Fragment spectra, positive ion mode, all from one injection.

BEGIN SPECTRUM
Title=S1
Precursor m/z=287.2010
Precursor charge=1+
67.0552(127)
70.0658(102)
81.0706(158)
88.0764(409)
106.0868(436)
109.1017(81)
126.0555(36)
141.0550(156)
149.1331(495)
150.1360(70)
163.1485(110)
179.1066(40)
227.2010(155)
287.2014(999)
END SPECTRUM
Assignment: Fragments with one fitting formula: 163.1485 C12H19+, 149.1331 C11H17+, 109.1017 C8H13+, 81.0706 C6H9+, 70.0658 C4H8N+. Retention 1307 s.

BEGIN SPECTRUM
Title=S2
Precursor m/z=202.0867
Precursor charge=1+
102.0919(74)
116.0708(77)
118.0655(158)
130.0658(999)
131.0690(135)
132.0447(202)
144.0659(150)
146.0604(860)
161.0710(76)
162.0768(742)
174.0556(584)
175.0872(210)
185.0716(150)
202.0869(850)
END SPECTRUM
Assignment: Neutral losses: C2H4 to 174.0556. Fragments with one fitting formula: 146.0604 C9H8NO+, 132.0447 C8H6NO+, 130.0658 C9H8N+, 118.0655 C8H8N+. Retention 1307 s.

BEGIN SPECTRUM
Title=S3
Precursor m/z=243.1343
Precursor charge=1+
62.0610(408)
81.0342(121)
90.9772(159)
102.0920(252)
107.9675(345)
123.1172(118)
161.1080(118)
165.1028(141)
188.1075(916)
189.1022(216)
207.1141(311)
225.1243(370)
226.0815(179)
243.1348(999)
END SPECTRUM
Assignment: Tentative composition C11H19N2O4+. Confidence 0.77. Retention 1308 s.
Assigned peaks: 62.0610 C2H8NO+ loss of C9H11NO3; 81.0342 C5H5O+ loss of C6H14N2O3; 102.0920 C5H12NO+ loss of C6H7NO3; 123.1172 C9H15+ loss of C2H4N2O4; 161.1080 C10H13N2+ loss of CH6O4; 165.1028 C9H13N2O+ loss of C2H6O3; 207.1141 C11H15N2O2+ loss of 2 H2O; 225.1243 C11H17N2O3+ loss of H2O; 243.1348 precursor

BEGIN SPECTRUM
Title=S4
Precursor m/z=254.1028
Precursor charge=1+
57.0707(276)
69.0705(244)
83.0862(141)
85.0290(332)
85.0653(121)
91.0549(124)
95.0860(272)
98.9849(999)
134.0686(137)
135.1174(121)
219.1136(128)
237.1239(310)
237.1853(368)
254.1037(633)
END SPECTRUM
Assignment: Tentative composition C12H16NO5+. This spectrum alone may not be enough to confirm it. Confidence 0.60. Retention 1308 s.
Assigned peaks: 57.0707 C4H9+ loss of C8H7NO5; 69.0705 C5H9+ loss of C7H7NO5; 83.0862 C6H11+ loss of C6H5NO5; 85.0290 C4H5O2+ loss of C8H11NO3; 85.0653 C5H9O+ loss of C7H7NO4; 91.0549 C7H7+ loss of C5H9NO5; 95.0860 C7H11+ loss of C5H5NO5; 135.1174 C10H15+ loss of C2HNO5; 254.1037 precursor

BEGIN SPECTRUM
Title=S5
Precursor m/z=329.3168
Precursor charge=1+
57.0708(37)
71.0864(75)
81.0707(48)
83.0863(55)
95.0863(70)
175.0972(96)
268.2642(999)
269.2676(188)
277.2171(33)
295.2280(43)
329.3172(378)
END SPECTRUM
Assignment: [M+H]+ of C19H40N2O2; a weak lead is N,N-dimethyl-3-(tetradecanoylamino)propan-1-amine oxide, CCCCCCCCCCCCCC(=O)NCCC[N+](C)(C)[O-] or something close to it. Class: Fatty Acyls. Confidence 0.70. Retention 1309 s.
Possible structures for C19H40N2O2 [M+H]+ (probability): 0.70 N,N-dimethyl-3-(tetradecanoylamino)propan-1-amine oxide, CCCCCCCCCCCCCC(=O)NCCC[N+](C)(C)[O-]; 0.30 other
Assigned peaks: 71.0864 C5H11+; 81.0707 C6H9+; 83.0863 C6H11+; 95.0863 C7H11+; 268.2642 C17H34NO+ loss of C2H7NO; 329.3172 precursor

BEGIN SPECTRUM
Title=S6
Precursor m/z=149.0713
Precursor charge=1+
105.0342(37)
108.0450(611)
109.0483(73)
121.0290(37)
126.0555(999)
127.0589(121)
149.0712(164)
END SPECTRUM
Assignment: Tentative composition C8H9N2O+. Some main peaks are unassigned, so the spectrum may be mixed. Retention 1309 s.

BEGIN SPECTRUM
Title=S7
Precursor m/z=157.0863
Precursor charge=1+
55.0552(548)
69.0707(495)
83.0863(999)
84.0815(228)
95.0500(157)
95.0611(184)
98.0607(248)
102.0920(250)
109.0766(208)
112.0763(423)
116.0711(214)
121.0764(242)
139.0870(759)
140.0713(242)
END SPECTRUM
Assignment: Neutral losses: C2H2O3 to 83.0863. Fragments with one fitting formula: 116.0711 C5H10NO2+, 112.0763 C6H10NO+, 109.0766 C6H9N2+, 98.0607 C5H8NO+, 95.0611 C5H7N2+, 95.0500 C6H7O+, 84.0815 C5H10N+, 83.0863 C6H11+, 69.0707 C5H9+. Retention 1309 s.

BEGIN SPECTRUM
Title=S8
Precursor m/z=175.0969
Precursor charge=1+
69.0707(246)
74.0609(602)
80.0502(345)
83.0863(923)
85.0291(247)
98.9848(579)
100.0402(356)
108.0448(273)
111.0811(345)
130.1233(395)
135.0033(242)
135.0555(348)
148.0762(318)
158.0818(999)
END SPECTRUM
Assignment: Composition C8H15O4+; not identified further. This ion alone may not settle the call. Some main peaks are unassigned, so the spectrum may be mixed. Retention 1310 s.

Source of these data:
Species: Cyrtopodium glutiniferum
Mass spectrometer: Q Exactive Plus
Preparation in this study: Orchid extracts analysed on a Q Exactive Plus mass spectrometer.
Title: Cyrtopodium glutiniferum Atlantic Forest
